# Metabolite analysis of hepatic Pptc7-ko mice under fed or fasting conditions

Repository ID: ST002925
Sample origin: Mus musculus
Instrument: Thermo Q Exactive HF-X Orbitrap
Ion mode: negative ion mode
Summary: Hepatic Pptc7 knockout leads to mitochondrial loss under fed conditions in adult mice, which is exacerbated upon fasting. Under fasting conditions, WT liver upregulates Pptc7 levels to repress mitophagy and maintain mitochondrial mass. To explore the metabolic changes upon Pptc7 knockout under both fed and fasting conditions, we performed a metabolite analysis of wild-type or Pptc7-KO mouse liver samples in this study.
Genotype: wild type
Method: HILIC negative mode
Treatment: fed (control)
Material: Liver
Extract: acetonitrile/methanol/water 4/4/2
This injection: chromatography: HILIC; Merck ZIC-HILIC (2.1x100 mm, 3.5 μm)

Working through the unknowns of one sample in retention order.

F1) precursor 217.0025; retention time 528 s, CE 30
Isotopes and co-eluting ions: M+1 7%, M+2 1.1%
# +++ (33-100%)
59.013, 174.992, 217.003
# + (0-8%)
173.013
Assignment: Mass differences fit C2H2O to 174.992. Candidate ion formulas, none certain: C4H11O6P2- 0.20. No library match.

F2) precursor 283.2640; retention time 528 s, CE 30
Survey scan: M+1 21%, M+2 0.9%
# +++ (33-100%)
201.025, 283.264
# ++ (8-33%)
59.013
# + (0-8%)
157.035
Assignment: Tentative composition C18H35O2-.

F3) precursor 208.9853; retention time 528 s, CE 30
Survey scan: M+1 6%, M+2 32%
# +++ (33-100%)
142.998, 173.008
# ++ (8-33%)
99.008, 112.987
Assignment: Likely Dehydroascorbic acid, O=C1OC(C(O)CO)C(=O)C1=O (C6H6O6, [M+Cl]-). Estimated probability 0.80.
Fragment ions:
173.008 C6H5O6-
142.998 C5H3O5-
112.987 C4HO4-
99.008 C4H3O3-
Structure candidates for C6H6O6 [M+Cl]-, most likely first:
0.80 Dehydroascorbic acid, O=C1OC(C(O)CO)C(=O)C1=O
0.20 something else

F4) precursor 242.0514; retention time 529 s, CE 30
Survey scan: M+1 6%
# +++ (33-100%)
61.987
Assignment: Tentative composition C6H12NO9-. A better scan would help confirm this. Estimated probability 0.72.

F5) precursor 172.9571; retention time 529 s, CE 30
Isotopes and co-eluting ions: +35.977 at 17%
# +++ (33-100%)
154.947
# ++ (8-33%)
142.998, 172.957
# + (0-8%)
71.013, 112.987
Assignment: Likely inorganic or metal-containing ion. Estimated probability 0.80.

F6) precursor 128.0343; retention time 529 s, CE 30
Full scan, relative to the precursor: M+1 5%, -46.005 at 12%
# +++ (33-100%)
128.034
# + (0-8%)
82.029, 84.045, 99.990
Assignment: Tentative composition C5H6NO3-. A better scan would help confirm this. Estimated probability 0.82.
Fragment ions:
128.034 C5H6NO3- (precursor)
84.045 C4H6NO-
82.029 C4H4NO-

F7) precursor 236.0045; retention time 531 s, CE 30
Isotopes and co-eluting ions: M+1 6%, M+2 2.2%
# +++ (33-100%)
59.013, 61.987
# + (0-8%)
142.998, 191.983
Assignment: Candidate ion formulas, none certain: C6H6NO9- 0.65; C7H10NO4S2- 0.34. Under C6H6NO9-: fragments: 142.998 C5H3O5-, 59.013 C2H3O2-. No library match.

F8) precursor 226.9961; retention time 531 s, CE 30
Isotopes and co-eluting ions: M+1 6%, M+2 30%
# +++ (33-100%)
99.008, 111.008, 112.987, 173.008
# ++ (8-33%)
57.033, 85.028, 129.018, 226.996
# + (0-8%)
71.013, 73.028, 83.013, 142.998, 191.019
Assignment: Ion C6H8ClO7-, likely [M-H]- of C6H9ClO7; structure open. Estimated probability 0.81.
Fragment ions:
226.996 C6H8ClO7- (precursor)
191.019 C6H7O7-
173.008 C6H5O6-
142.998 C5H3O5-
129.018 C5H5O4-
112.987 C4HO4-
111.008 C5H3O3-
99.008 C4H3O3-
85.028 C4H5O2-
83.013 C4H3O2-
73.028 C3H5O2-
71.013 C3H3O2-
57.033 C3H5O-
Structure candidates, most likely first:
0.08 O=C1OC(C(O)CO)C2(O)OC12O as [M+Cl]-
0.07 5-[(1S)-1,2-dihydroxyethyl]-4-hydroperoxyoxolane-2,3-dione, O=C1OC(C(O)CO)C(OO)C1=O as [M+Cl]-
0.06 5-[(1S)-1,2-dihydroxyethyl]-3,3-dihydroxyoxolane-2,4-dione, O=C1OC(C(O)CO)C(=O)C1(O)O as [M+Cl]-
0.04 O=C(O)C(O)C(O)C(Cl)C(O)C(=O)O as [M-H]- (in silico)
0.75 something else

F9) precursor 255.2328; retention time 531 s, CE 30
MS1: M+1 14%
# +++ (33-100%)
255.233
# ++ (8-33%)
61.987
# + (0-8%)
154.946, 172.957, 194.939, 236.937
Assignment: Composition C16H31O2-; not identified further.

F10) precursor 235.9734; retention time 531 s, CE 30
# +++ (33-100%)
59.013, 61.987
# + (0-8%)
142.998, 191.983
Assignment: Probably not a sample metabolite as such: salt cluster ion, C4H8NO6PK-. Estimated probability 0.97. The spectrum may be mixed.

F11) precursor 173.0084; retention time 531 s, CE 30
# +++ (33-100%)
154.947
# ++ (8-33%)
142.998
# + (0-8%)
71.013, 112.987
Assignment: Tentative composition C6H5O6-. Another ion of the same compound would help confirm this. Some main peaks are unassigned, so the spectrum may be mixed. The spectrum may be mixed.

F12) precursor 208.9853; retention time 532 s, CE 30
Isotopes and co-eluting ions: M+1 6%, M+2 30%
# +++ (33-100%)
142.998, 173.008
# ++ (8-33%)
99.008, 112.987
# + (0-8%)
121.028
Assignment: Likely Dehydroascorbic acid, O=C1OC(C(O)CO)C(=O)C1=O (C6H6O6, [M+Cl]-). Estimated probability 0.80.
Fragment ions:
173.008 C6H5O6-
142.998 C5H3O5-
112.987 C4HO4-
99.008 C4H3O3-
Structure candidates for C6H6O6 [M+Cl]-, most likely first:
0.80 Dehydroascorbic acid, O=C1OC(C(O)CO)C(=O)C1=O
0.20 something else

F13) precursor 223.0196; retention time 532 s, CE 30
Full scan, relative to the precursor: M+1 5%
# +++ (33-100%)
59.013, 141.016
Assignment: Probably not a sample metabolite as such: salt cluster ion, C6H9O6Na2-. Estimated probability 0.97.

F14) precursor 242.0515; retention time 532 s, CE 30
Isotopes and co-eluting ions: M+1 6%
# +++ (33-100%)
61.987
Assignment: Tentative composition C6H12NO9-. A better scan would help confirm this. Estimated probability 0.72.

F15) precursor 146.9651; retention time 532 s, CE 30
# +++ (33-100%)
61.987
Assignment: Likely inorganic or metal-containing ion. Estimated probability 0.65.

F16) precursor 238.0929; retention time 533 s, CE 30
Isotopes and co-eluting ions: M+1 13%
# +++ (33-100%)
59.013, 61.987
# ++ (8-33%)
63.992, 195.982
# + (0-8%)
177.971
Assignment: Composition C8H16NO7-; not identified further. A better scan would help confirm this. Estimated probability 0.97.
Fragment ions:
59.013 C2H3O2-

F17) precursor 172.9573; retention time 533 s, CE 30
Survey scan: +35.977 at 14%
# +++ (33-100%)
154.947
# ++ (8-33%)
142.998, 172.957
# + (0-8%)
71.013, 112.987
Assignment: Likely inorganic or metal-containing ion. Estimated probability 0.80.

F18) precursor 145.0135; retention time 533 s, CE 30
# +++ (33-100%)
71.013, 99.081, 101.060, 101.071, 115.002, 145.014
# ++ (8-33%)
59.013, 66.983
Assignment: Composition C5H5O5-; not identified further. The spectrum may be mixed.

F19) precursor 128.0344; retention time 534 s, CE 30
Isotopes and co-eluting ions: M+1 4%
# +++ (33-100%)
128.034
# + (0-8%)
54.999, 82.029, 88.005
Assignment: Tentative composition C5H6NO3-.

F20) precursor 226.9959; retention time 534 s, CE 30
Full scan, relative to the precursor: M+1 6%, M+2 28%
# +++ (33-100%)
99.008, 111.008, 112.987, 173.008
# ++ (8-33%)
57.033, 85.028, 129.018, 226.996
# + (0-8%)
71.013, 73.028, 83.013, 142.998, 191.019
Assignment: Ion C6H8ClO7-, likely [M-H]- of C6H9ClO7; structure open. Estimated probability 0.81.
Fragment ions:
226.996 C6H8ClO7- (precursor)
191.019 C6H7O7-
173.008 C6H5O6-
142.998 C5H3O5-
129.018 C5H5O4-
112.987 C4HO4-
111.008 C5H3O3-
99.008 C4H3O3-
85.028 C4H5O2-
83.013 C4H3O2-
71.013 C3H3O2-
57.033 C3H5O-
Structure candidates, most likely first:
0.08 O=C1OC(C(O)CO)C2(O)OC12O as [M+Cl]-
0.07 5-[(1S)-1,2-dihydroxyethyl]-4-hydroperoxyoxolane-2,3-dione, O=C1OC(C(O)CO)C(OO)C1=O as [M+Cl]-
0.06 5-[(1S)-1,2-dihydroxyethyl]-3,3-dihydroxyoxolane-2,4-dione, O=C1OC(C(O)CO)C(=O)C1(O)O as [M+Cl]-
0.04 O=C(O)C(O)C(O)C(Cl)C(O)C(=O)O as [M-H]- (in silico)
0.75 something else

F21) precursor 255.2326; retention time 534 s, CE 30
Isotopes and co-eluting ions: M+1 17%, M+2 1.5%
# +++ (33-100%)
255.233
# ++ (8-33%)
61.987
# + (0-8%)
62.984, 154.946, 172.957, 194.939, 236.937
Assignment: Composition C16H31O2-; not identified further. A better scan would help confirm this.

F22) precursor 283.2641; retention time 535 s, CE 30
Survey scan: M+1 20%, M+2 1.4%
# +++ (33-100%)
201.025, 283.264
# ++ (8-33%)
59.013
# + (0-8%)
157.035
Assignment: Tentative composition C18H35O2-.
